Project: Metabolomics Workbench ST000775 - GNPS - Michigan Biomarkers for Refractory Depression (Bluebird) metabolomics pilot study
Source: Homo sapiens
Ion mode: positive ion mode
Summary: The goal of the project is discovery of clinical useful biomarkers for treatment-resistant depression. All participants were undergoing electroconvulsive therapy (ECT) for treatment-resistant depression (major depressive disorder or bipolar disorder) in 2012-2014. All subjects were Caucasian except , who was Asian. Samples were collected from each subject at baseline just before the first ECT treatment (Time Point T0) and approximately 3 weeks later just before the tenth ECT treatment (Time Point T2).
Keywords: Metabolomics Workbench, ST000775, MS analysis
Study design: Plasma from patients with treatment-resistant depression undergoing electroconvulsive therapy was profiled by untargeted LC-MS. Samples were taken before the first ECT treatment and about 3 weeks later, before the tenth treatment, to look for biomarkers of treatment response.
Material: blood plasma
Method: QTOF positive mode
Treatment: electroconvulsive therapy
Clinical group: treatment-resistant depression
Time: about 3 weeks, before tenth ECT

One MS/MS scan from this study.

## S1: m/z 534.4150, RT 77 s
383.2973 9%,
385.4731 4%,
403.2819 4%,
405.2541 5%,
437.3627 5% C27H49O4+ loss of C5H7NO,
445.3472 13% C32H45O+ loss of H11NO4,
463.3373 4%,
463.3570 5% C32H47O2+ loss of H9NO3,
475.2371 4%,
475.2685 6%,
481.3528 6%,
499.3784 100% C32H51O4+ loss of H2O + NH3,
517.3842 37%,
534.4087 18%
Tentative composition C32H56NO5+.
